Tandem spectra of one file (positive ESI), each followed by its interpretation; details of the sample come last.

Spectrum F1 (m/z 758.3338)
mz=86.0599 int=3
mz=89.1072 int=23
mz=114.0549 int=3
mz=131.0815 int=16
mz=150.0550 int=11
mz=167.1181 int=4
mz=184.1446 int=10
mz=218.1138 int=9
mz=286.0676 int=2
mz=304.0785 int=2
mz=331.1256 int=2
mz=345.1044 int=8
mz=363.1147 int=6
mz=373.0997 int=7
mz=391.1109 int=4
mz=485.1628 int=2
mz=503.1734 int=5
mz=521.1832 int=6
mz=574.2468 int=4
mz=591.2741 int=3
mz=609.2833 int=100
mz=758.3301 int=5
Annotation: By mass alone: 131.0815 C5H11N2O2+, 89.1072 C4H13N2+. Formula: undetermined. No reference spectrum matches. It comes off at 1.8 min.

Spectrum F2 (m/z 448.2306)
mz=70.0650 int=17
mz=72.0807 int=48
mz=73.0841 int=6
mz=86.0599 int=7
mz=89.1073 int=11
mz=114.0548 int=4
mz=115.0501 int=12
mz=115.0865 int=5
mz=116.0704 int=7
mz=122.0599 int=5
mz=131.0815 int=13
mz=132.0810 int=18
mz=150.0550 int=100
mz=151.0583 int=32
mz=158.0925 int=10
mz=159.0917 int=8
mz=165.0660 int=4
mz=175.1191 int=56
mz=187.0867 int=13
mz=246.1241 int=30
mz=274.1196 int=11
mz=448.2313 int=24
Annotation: Best ion formula, uncertain: C20H30N7O5+. It comes off at 1.8 min.
Possible structures for C20H29N7O5 [M+H]+ (probability): NC(N)=NCCCC(NC(=O)C(Cc1c[nH]c2ccccc12)NC(=O)C(N)CO)C(=O)O, p=0.32 | tryptophylserylarginine, NC(N)=NCCCC(NC(=O)C(CO)NC(=O)C(N)Cc1c[nH]c2ccccc12)C(=O)O, p=0.11 | something else, p=0.57
Assigned peaks: 70.0650: C4H8N+ | 72.0807: C4H10N+ | 86.0599: C4H8NO+ | 89.1073: C4H13N2+ | 114.0548: C5H8NO2+ | 115.0501: C4H7N2O2+ | 115.0865: C5H11N2O+ | 116.0704: C5H10NO2+ | 122.0599: C7H8NO+ | 131.0815: C5H11N2O2+ | 132.0810: C9H10N+ | 150.0550: C8H8NO2+ | 158.0925: C6H12N3O2+ | 159.0917: C10H11N2+ | 175.1191: C6H15N4O2+ | 187.0867: C11H11N2O+ | 246.1241: C13H16N3O2+ | 274.1196: C14H16N3O3+ | 448.2313: C20H30N7O5+ (precursor)

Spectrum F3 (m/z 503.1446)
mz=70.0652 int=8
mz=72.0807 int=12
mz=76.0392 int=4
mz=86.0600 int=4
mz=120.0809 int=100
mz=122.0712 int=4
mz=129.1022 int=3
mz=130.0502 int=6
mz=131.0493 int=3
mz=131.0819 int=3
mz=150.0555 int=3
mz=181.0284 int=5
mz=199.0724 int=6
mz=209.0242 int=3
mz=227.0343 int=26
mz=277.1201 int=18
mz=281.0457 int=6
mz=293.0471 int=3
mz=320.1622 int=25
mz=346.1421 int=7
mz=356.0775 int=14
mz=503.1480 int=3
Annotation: By mass alone: 130.0502 C5H8NO3+, 120.0809 C8H10N+, 72.0807 C4H10N+, 70.0652 C4H8N+. Often a marker: 120.0809 (phenylalanine immonium); isomers are possible. Formula: undetermined. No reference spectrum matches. It comes off at 1.8 min.

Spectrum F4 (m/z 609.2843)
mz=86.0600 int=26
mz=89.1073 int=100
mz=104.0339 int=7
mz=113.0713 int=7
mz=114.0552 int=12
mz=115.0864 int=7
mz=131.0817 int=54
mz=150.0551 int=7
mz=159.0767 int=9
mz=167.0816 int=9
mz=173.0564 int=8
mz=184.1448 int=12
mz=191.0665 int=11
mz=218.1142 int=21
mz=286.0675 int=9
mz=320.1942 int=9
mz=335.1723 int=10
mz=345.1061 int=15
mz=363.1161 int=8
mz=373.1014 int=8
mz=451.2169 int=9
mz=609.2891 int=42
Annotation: By mass alone: 173.0564 C6H9N2O4+, 167.0816 C8H11N2O2+, 159.0767 C6H11N2O3+, 131.0817 C5H11N2O2+, 115.0864 C5H11N2O+, 114.0552 C5H8NO2+, 113.0713 C5H9N2O+, 104.0339 C3H6NO3+, 89.1073 C4H13N2+, 86.0600 C4H8NO+. Formula: undetermined. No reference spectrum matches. It comes off at 1.8 min.

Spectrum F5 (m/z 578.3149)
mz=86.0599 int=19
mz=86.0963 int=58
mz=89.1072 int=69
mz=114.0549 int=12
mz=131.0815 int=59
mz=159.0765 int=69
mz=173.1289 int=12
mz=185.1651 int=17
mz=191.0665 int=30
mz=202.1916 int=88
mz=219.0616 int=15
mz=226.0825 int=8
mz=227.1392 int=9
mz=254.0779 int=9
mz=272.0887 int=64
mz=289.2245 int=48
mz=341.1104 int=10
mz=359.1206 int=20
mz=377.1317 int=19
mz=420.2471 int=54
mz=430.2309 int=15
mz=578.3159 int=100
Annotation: Best ion formula, uncertain: C23H44N7O10+. It comes off at 1.8 min.
Assigned peaks: 86.0599: C4H8NO+ | 86.0963: C5H12N+ | 89.1072: C4H13N2+ | 114.0549: C5H8NO2+ | 131.0815: C5H11N2O2+ | 159.0765: C6H11N2O3+ | 173.1289: C8H17N2O2+ | 185.1651: C10H21N2O+ | 191.0665: C6H11N2O5+ | 202.1916: C10H24N3O+ | 219.0616: C7H11N2O6+ | 226.0825: C9H12N3O4+ | 227.1392: C11H19N2O3+ | 289.2245: C13H29N4O3+ | 341.1104: C15H19NO8+• | 359.1206: C13H19N4O8+ | 430.2309: C18H32N5O7+ | 578.3159: C23H44N7O10+ (precursor)

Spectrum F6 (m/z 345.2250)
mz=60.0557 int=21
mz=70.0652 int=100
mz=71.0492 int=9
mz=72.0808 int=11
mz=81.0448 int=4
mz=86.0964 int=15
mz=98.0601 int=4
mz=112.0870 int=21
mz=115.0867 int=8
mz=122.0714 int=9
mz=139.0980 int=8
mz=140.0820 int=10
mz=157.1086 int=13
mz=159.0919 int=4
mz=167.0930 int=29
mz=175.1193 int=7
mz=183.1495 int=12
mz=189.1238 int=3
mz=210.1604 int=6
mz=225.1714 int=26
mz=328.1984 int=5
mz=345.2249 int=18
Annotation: [M+H]+ of C14H28N6O4; a weak lead is Arg-Leu-Gly, CC(C)CC(NC(=O)C(N)CCCN=C(N)N)C(=O)NCC(=O)O or something close to it. Likely class: Polypeptides. It comes off at 1.8 min.
Possible structures for C14H28N6O4 [M+H]+ (probability): Arg-Leu-Gly, CC(C)CC(NC(=O)C(N)CCCN=C(N)N)C(=O)NCC(=O)O, p=0.18 | Arg-Ile-Gly, CCC(C)C(NC(=O)C(N)CCCN=C(N)N)C(=O)NCC(=O)O, p=0.08 | something else, p=0.74
Assigned peaks: 70.0652: C4H8N+ | 71.0492: C4H7O+ | 72.0808: C4H10N+ | 81.0448: C4H5N2+ | 86.0964: C5H12N+ | 112.0870: C5H10N3+ | 115.0867: C5H11N2O+ | 122.0714: C6H8N3+ | 139.0980: C6H11N4+ | 140.0820: C6H10N3O+ | 157.1086: C6H13N4O+ | 167.0930: C7H11N4O+ | 175.1193: C6H15N4O2+ | 183.1495: C10H19N2O+ | 210.1604: C11H20N3O+ | 225.1714: C11H21N4O+ | 328.1984: C14H26N5O4+ loss of NH3 | 345.2249: C14H29N6O4+ (precursor)

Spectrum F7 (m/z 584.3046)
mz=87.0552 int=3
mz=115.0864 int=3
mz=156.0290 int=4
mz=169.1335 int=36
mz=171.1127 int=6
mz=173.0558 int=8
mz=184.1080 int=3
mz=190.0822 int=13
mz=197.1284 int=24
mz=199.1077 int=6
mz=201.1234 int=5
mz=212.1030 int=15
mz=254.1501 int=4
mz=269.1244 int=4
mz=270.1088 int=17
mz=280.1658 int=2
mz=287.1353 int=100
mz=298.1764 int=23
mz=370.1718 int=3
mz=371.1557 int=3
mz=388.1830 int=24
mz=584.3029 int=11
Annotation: Best ion formula, uncertain: C25H42N7O9+. It comes off at 1.9 min.
Assigned peaks: 156.0290: C6H6NO4+ | 169.1335: C9H17N2O+ | 171.1127: C8H15N2O2+ | 173.0558: C6H9N2O4+ | 190.0822: C6H12N3O4+ | 197.1284: C10H17N2O2+ | 199.1077: C9H15N2O3+ | 201.1234: C9H17N2O3+ | 212.1030: C9H14N3O3+ | 270.1088: C11H16N3O5+ | 287.1353: C11H19N4O5+ | 298.1764: C14H24N3O4+ | 388.1830: C15H26N5O7+ | 584.3029: C25H42N7O9+ (precursor)

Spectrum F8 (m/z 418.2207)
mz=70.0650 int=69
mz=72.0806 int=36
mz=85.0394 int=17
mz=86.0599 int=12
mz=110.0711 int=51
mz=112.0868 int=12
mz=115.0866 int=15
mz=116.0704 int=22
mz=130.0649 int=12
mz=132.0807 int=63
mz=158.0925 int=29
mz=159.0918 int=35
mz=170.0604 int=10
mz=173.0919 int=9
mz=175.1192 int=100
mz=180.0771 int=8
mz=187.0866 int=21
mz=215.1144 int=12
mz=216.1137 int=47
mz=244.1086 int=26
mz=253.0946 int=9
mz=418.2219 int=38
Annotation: Best ion formula, uncertain: C19H28N7O4+. It comes off at 1.9 min.
Possible structures for C19H27N7O4 [M+H]+ (probability): NCC(=O)NC(Cc1c[nH]c2ccccc12)C(=O)NC(CCCN=C(N)N)C(=O)O, p=0.29 | NC(N)=NCCCC(NC(=O)CNC(=O)C(N)Cc1c[nH]c2ccccc12)C(=O)O, p=0.17 | something else, p=0.54
Assigned peaks: 70.0650: C4H8N+ | 72.0806: C4H10N+ | 85.0394: C3H5N2O+ | 86.0599: C4H8NO+ | 110.0711: C5H8N3+ | 112.0868: C5H10N3+ | 115.0866: C5H11N2O+ | 116.0704: C5H10NO2+ | 130.0649: C9H8N+ | 132.0807: C9H10N+ | 158.0925: C6H12N3O2+ | 159.0918: C10H11N2+ | 170.0604: C11H8NO+ | 173.0919: C7H13N2O3+ | 175.1192: C6H15N4O2+ | 180.0771: C8H10N3O2+ | 187.0866: C11H11N2O+ | 215.1144: C8H15N4O3+ | 216.1137: C12H14N3O+ | 244.1086: C13H14N3O2+ | 418.2219: C19H28N7O4+ (precursor)

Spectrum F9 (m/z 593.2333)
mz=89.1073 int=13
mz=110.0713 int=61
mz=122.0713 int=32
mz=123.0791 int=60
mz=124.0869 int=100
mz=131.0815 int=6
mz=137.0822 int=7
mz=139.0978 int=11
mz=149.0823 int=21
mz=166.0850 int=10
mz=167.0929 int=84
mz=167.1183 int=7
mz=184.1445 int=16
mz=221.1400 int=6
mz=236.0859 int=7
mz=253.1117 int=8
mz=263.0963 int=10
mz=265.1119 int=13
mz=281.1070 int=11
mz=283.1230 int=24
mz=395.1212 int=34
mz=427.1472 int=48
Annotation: By mass alone: 167.1183 C9H15N2O+, 167.0929 C7H11N4O+, 149.0823 C7H9N4+, 139.0978 C6H11N4+, 137.0822 C6H9N4+, 131.0815 C5H11N2O2+, 124.0869 C6H10N3+, 122.0713 C6H8N3+, 110.0713 C5H8N3+, 89.1073 C4H13N2+. Often a marker: 110.0713 (histidine immonium); isomers are possible. Formula: undetermined. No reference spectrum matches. It comes off at 1.9 min.

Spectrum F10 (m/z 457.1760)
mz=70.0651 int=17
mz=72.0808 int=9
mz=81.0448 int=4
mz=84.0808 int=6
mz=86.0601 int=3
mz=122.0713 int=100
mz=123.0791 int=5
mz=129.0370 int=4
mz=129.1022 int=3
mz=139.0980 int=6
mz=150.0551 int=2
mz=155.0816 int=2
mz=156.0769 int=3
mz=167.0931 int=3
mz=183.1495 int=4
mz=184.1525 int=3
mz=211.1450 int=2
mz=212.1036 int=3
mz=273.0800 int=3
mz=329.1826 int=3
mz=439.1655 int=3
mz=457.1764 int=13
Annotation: Tentative formulas, best first: C19H29N4O7S+ (score 0.58, explains 97%). If right, neutral C19H28N4O7S, [M+H]+. If C19H29N4O7S+: peaks explained: 183.1495 C10H19N2O+, 139.0980 C6H11N4+, 122.0713 C6H8N3+, 84.0808 C5H10N+, 72.0808 C4H10N+, 70.0651 C4H8N+. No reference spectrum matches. It comes off at 1.9 min.

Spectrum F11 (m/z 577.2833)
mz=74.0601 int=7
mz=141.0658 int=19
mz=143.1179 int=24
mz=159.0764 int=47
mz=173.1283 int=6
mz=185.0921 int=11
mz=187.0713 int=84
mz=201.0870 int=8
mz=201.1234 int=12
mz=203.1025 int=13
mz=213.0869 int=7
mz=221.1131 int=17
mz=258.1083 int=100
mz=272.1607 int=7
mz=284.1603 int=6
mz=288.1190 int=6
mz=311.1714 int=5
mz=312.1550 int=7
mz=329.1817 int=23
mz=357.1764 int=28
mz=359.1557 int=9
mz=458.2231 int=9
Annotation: C23H41N6O11+; most likely C23H40N6O11 as [M+H]+. No structure assigned. This scan alone may not settle the call. It comes off at 1.9 min.
Possible structures for C23H40N6O11 [M+H]+ (probability): CC(C)C(NC(=O)C(N)C(C)O)C(=O)NC(CC(=O)O)C(=O)NC(CC(=O)O)C(=O)NC(CCCCN)C(=O)O (in silico), p=0.11 | something else, p=0.89
Assigned peaks: 74.0601: C3H8NO+ | 141.0658: C6H9N2O2+ | 143.1179: C7H15N2O+ | 159.0764: C6H11N2O3+ | 173.1283: C8H17N2O2+ | 185.0921: C8H13N2O3+ | 187.0713: C7H11N2O4+ | 201.0870: C8H13N2O4+ | 201.1234: C9H17N2O3+ | 203.1025: C8H15N2O4+ | 213.0869: C9H13N2O4+ | 221.1131: C8H17N2O5+ | 258.1083: C10H16N3O5+ | 272.1607: C12H22N3O4+ | 284.1603: C13H22N3O4+ | 288.1190: C11H18N3O6+ | 311.1714: C14H23N4O4+ | 312.1550: C14H22N3O5+ | 458.2231: C19H32N5O8+

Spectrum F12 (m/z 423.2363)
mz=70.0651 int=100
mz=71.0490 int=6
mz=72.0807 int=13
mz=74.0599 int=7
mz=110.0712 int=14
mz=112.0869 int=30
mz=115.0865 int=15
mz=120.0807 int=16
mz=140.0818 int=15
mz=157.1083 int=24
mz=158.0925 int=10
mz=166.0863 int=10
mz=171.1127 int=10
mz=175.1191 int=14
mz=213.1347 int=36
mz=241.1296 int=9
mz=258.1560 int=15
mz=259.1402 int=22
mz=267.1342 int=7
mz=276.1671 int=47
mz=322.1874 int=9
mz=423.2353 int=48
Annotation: [M+H]+ of C19H30N6O5; a weak lead is N-(N-Arginyl-allothreonyl)-phenylalanine, CC(O)C(NC(=O)C(N)CCCNC(=N)N)C(=O)NC(Cc1ccccc1)C(=O)O or something close to it. Likely class: Polypeptides. It comes off at 1.9 min.
Possible structures for C19H30N6O5 [M+H]+ (probability): N-(N-Arginyl-allothreonyl)-phenylalanine, CC(O)C(NC(=O)C(N)CCCNC(=N)N)C(=O)NC(Cc1ccccc1)C(=O)O, p=0.26 | something else, p=0.74
Assigned peaks: 70.0651: C4H8N+ | 71.0490: C4H7O+ | 72.0807: C4H10N+ | 74.0599: C3H8NO+ | 110.0712: C5H8N3+ | 112.0869: C5H10N3+ | 115.0865: C5H11N2O+ | 120.0807: C8H10N+ | 140.0818: C6H10N3O+ | 157.1083: C6H13N4O+ | 158.0925: C6H12N3O2+ | 166.0863: C9H12NO2+ | 171.1127: C8H15N2O2+ | 175.1191: C6H15N4O2+ | 213.1347: C9H17N4O2+ | 241.1296: C10H17N4O3+ | 258.1560: C10H20N5O3+ | 259.1402: C10H19N4O4+ | 267.1342: C13H19N2O4+ | 276.1671: C10H22N5O4+ | 322.1874: C15H24N5O3+ | 423.2353: C19H31N6O5+ (precursor)

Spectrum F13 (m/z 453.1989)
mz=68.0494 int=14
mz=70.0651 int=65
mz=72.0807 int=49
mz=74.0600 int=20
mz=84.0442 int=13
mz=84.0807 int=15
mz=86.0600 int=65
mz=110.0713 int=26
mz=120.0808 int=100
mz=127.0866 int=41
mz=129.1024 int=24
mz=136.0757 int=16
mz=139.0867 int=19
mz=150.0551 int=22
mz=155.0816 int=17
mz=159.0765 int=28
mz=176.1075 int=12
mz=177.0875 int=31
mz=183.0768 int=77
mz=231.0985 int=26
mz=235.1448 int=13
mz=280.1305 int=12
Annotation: Best ion formula, uncertain: C20H29N4O8+. It comes off at 1.9 min.
Assigned peaks: 68.0494: C4H6N+ | 70.0651: C4H8N+ | 72.0807: C4H10N+ | 74.0600: C3H8NO+ | 84.0442: C4H6NO+ | 84.0807: C5H10N+ | 86.0600: C4H8NO+ | 110.0713: C5H8N3+ | 120.0808: C8H10N+ | 127.0866: C6H11N2O+ | 129.1024: C6H13N2O+ | 136.0757: C8H10NO+ | 139.0867: C7H11N2O+ | 150.0551: C8H8NO2+ | 155.0816: C7H11N2O2+ | 159.0765: C6H11N2O3+ | 176.1075: C11H14NO+ | 177.0875: C6H13N2O4+ | 183.0768: C8H11N2O3+ | 231.0985: C9H15N2O5+ | 235.1448: C13H19N2O2+ | 280.1305: C15H20O5+•

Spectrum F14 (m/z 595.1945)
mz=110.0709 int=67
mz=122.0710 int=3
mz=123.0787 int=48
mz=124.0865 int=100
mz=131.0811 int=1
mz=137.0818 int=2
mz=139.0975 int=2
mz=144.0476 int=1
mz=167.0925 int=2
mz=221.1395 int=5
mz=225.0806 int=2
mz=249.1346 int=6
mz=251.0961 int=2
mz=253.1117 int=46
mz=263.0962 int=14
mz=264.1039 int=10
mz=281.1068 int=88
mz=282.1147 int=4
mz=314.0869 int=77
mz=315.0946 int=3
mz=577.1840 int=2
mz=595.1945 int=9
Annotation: By mass alone: 124.0865 C6H10N3+, 110.0709 C5H8N3+. Often a marker: 110.0709 (histidine immonium); isomers are possible. Formula: undetermined. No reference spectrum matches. It comes off at 1.9 min.

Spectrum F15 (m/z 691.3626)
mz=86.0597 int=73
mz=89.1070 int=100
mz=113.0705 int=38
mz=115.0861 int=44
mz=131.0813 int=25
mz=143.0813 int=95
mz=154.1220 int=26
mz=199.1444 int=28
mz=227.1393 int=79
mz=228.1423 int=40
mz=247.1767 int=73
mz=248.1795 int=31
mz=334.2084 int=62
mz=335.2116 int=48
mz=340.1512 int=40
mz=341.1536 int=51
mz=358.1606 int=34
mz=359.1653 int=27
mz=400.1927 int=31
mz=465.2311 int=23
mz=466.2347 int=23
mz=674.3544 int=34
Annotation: By mass alone: 143.0813 C6H11N2O2+, 131.0813 C5H11N2O2+, 115.0861 C5H11N2O+, 113.0705 C5H9N2O+, 89.1070 C4H13N2+, 86.0597 C4H8NO+. Formula: undetermined. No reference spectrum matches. It comes off at 1.9 min.

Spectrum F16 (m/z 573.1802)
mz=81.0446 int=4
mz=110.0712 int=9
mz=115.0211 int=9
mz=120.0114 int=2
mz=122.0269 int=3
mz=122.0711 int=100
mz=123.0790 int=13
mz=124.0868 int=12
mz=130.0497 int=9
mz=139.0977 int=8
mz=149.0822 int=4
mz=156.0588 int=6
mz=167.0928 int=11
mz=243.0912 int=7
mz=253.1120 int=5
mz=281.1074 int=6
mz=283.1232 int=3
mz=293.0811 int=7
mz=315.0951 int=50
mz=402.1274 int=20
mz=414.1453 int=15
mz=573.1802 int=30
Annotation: By mass alone: 167.0928 C7H11N4O+, 139.0977 C6H11N4+, 130.0497 C5H8NO3+, 124.0868 C6H10N3+, 122.0711 C6H8N3+, 110.0712 C5H8N3+. Formula: undetermined. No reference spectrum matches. It comes off at 1.9 min.

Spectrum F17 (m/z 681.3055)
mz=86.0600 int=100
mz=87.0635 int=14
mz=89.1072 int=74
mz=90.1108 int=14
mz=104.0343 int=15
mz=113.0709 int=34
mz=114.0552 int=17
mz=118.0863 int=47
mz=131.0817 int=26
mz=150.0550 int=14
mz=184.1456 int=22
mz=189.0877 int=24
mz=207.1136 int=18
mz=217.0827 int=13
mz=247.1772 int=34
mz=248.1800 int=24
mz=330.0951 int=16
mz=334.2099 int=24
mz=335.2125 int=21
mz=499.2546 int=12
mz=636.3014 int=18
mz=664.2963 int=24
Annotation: By mass alone: 131.0817 C5H11N2O2+, 118.0863 C5H12NO2+, 114.0552 C5H8NO2+, 113.0709 C5H9N2O+, 104.0343 C3H6NO3+, 89.1072 C4H13N2+, 86.0600 C4H8NO+. Formula: undetermined. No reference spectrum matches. It comes off at 1.9 min.

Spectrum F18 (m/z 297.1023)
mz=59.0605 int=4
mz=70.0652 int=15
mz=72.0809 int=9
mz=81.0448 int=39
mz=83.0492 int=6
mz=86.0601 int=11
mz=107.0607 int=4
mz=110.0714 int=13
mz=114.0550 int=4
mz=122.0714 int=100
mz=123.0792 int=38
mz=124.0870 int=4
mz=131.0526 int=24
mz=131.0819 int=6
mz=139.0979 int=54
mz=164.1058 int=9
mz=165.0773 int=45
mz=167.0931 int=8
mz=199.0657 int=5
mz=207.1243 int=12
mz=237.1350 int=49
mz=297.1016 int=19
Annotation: Tentative formulas, best first: C12H17N4O3S+ (score 0.83, explains 100%). If right, neutral C12H16N4O3S, [M+H]+. If C12H17N4O3S+: fragment formulas: 237.1350 C11H17N4O2+, 207.1243 C10H15N4O+, 199.0657 C7H11N4OS+, 167.0931 C7H11N4O+, 165.0773 C7H9N4O+, 139.0979 C6H11N4+, 131.0819 C5H11N2O2+, 131.0526 C6H11OS+, 122.0714 C6H8N3+, 110.0714 C5H8N3+, 86.0601 C4H8NO+, 81.0448 C4H5N2+, 72.0809 C4H10N+, 70.0652 C4H8N+, 59.0605 C2H7N2+. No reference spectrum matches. It comes off at 2.0 min.

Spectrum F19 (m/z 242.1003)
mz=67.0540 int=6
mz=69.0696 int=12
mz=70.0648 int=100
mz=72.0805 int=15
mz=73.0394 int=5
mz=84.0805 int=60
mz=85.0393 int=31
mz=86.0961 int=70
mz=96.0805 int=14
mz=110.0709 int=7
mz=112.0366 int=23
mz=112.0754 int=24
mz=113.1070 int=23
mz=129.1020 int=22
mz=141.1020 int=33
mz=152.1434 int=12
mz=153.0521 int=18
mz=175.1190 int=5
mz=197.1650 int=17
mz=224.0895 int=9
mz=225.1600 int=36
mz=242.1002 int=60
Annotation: C9H17NNaO5+; most likely C9H17NO5 as [M+Na]+. No structure assigned. It comes off at 2.0 min.
Assigned peaks: 67.0540: C5H7+ | 69.0696: C5H9+ | 70.0648: C4H8N+ | 72.0805: C4H10N+ | 84.0805: C5H10N+ | 86.0961: C5H12N+ | 96.0805: C6H10N+ | 112.0366: C3H7NNaO2+ | 112.0754: C6H10NO+ | 153.0521: C6H10NaO3+ loss of C3H7NO2 | 224.0895: C9H15NNaO4+ loss of H2O | 242.1002: C9H17NNaO5+ (precursor)

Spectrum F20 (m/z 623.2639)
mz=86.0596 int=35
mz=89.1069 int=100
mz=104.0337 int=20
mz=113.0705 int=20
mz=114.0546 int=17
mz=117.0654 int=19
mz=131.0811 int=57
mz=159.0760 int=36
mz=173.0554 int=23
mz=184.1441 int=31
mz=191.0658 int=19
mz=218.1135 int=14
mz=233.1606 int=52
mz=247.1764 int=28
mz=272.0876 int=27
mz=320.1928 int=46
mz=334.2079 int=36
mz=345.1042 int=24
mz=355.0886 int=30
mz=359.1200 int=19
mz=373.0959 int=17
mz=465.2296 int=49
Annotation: By mass alone: 173.0554 C6H9N2O4+, 159.0760 C6H11N2O3+, 131.0811 C5H11N2O2+, 117.0654 C4H9N2O2+, 114.0546 C5H8NO2+, 113.0705 C5H9N2O+, 104.0337 C3H6NO3+, 89.1069 C4H13N2+, 86.0596 C4H8NO+. Tentative formulas, best first: C22H39N8O13+ (score 0.17, explains 100%). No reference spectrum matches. It comes off at 2.0 min.

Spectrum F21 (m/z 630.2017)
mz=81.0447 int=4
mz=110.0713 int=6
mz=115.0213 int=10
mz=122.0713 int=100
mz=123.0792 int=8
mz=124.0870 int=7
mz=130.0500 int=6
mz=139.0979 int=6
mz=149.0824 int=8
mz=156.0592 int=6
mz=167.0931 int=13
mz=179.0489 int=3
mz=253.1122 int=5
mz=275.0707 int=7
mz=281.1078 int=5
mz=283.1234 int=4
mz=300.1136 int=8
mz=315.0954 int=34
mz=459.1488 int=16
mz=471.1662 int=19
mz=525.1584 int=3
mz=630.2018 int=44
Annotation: By mass alone: 167.0931 C7H11N4O+, 149.0824 C7H9N4+, 139.0979 C6H11N4+, 130.0500 C5H8NO3+, 124.0870 C6H10N3+, 122.0713 C6H8N3+, 110.0713 C5H8N3+. Formula: undetermined. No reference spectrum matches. It comes off at 2.0 min.

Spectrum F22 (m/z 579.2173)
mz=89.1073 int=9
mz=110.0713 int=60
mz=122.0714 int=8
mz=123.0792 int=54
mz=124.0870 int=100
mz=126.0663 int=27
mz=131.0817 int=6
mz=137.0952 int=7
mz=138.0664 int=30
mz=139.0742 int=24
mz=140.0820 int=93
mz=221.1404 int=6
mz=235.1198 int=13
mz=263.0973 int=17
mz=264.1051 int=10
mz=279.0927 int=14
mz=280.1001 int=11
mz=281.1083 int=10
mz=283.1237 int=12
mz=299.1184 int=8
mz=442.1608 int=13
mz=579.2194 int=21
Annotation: By mass alone: 140.0820 C6H10N3O+, 138.0664 C6H8N3O+, 131.0817 C5H11N2O2+, 126.0663 C5H8N3O+, 124.0870 C6H10N3+, 122.0714 C6H8N3+, 110.0713 C5H8N3+, 89.1073 C4H13N2+. Often a marker: 110.0713 (histidine immonium); isomers are possible. Formula: undetermined. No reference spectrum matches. It comes off at 2.0 min.

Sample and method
Organism: Burkholderia
Instrument: Orbitrap ID-X
Preparation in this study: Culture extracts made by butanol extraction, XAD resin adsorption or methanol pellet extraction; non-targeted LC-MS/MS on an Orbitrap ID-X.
This injection: genotype: empty vector control; method: Orbitrap ID-X LC-MS/MS; extract: XAD resin
Project: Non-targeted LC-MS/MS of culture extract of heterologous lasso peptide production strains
